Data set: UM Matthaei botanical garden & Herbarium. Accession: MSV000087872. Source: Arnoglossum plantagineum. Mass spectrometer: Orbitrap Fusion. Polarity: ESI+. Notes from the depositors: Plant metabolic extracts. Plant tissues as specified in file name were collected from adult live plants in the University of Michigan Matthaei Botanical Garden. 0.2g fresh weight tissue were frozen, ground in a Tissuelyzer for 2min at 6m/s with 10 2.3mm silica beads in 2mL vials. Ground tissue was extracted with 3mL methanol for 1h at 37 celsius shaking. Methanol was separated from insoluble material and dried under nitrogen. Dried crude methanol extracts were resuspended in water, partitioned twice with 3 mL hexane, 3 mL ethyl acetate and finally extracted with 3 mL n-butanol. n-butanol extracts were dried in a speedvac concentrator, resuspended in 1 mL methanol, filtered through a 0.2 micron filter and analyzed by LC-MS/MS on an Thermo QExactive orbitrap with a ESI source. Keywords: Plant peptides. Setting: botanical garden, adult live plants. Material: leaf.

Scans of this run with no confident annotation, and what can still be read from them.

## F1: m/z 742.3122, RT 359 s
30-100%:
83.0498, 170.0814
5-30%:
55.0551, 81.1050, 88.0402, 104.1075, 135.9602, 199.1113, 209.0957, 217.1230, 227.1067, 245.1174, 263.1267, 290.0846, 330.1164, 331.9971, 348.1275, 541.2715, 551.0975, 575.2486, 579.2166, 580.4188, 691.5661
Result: Ranked ion formulas (unconfirmed): C31H52NO19+ (score 0.61, explains 89%). Low-mass fragments fit 170.0814 C8H12NO3+, 104.1075 C5H14NO+, 88.0402 C3H6NO2+, 83.0498 C5H7O+, 55.0551 C4H7+.

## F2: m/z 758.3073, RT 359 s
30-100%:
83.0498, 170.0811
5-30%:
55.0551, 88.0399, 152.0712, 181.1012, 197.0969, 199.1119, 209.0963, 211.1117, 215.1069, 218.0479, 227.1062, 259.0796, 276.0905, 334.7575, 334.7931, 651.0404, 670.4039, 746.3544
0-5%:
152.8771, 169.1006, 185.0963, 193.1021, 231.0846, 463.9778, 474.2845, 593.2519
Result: Low-mass fragments fit 152.0712 C8H10NO2+, 88.0399 C3H6NO2+, 83.0498 C5H7O+, 55.0551 C4H7+.

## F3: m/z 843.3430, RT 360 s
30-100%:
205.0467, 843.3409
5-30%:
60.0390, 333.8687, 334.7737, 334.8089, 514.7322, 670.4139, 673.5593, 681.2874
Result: Best ion formula, uncertain: C42H52N4NaO13+. This ion alone may not settle the call.

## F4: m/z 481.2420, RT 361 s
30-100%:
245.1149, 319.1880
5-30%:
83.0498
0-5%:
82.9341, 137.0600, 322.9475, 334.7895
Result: Ranked ion formulas (unconfirmed): C23H38NaO9+ (score 0.08, explains 75%). Losses from the precursor: C6H10O5 to 319.1880. Low-mass fragments fit 83.0498 C5H7O+.

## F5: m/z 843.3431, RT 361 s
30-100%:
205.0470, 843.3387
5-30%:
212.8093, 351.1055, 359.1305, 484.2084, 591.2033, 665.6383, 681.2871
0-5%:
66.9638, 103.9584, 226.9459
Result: C42H52N4NaO13+; most likely C42H52N4O13 as [M+Na]+. No structure assigned. This ion alone may not settle the call. Estimated probability 0.79.

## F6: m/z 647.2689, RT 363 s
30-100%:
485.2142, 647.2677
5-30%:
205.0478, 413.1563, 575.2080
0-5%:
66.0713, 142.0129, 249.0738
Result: C31H44NaO13+; most likely C31H44O13 as [M+Na]+. No structure assigned. Estimated probability 0.88.

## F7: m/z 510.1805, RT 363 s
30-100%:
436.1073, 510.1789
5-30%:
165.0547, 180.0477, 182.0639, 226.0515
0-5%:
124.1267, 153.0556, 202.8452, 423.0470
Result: Ranked ion formulas (unconfirmed): C24H32NO9S+ (score 0.11, explains 75%). Low-mass fragments fit 153.0556 C8H9O3+.

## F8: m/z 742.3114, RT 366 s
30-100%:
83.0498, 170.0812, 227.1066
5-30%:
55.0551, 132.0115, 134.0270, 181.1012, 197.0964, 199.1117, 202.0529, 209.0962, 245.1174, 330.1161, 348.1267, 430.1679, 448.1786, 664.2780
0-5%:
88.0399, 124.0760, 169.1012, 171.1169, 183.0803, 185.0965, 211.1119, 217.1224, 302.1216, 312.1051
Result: Low-mass fragments fit 83.0498 C5H7O+, 55.0551 C4H7+.

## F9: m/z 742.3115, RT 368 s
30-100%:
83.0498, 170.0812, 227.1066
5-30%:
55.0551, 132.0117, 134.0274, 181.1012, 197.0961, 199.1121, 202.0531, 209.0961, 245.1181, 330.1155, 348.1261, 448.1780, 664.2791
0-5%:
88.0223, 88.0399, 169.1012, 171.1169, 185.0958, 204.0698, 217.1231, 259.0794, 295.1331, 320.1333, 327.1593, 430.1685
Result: Low-mass fragments fit 83.0498 C5H7O+, 55.0551 C4H7+.

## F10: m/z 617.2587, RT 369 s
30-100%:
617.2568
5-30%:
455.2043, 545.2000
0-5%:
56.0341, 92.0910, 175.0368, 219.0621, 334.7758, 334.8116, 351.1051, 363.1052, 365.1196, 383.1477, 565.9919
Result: C30H42NaO12+; most likely C30H42O12 as [M+Na]+. No structure assigned. A better scan would help confirm this. Estimated probability 0.83.

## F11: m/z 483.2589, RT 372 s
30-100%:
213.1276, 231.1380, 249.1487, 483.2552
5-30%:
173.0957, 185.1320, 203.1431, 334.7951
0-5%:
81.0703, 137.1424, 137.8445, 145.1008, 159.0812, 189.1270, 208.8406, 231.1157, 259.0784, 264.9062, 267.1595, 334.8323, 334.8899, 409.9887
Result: Ranked ion formulas (unconfirmed): C25H39O9+ (score 0.67, explains 68%). If right, neutral C25H38O9, [M+H]+. Under C25H39O9+: main product ions: 249.1487 C15H21O3+, 231.1380 C15H19O2+.

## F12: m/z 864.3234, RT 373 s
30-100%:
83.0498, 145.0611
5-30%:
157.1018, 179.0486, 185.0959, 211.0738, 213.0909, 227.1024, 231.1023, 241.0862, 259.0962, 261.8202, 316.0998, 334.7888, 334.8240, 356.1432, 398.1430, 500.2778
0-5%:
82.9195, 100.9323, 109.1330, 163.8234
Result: Low-mass fragments fit 157.1018 C12H13+, 145.0611 C5H9N2O3+, 83.0498 C5H7O+.

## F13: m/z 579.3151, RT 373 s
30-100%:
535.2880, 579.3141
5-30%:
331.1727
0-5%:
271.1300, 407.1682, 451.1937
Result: Ranked ion formulas (unconfirmed): C29H48NaO10+ (score 0.28, explains 100%).

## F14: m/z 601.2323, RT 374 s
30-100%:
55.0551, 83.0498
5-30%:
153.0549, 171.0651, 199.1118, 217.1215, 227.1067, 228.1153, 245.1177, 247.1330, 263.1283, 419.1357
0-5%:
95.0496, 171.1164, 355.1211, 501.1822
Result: Ranked ion formulas (unconfirmed): C24H41O17+ (score 0.65, explains 93%). Low-mass fragments fit 153.0549 C8H9O3+, 83.0498 C5H7O+, 55.0551 C4H7+.

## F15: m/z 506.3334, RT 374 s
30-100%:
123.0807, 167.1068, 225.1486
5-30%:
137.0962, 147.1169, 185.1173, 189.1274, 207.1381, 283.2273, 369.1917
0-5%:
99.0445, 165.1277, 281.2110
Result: Ranked ion formulas (unconfirmed): C25H48NO9+ (score 0.60, explains 91%). If right, neutral C25H44O9, [M+NH4]+. Under C25H48NO9+: assigned ions: 225.1486 C13H21O3+, 167.1068 C10H15O2+, 123.0807 C8H11O+.
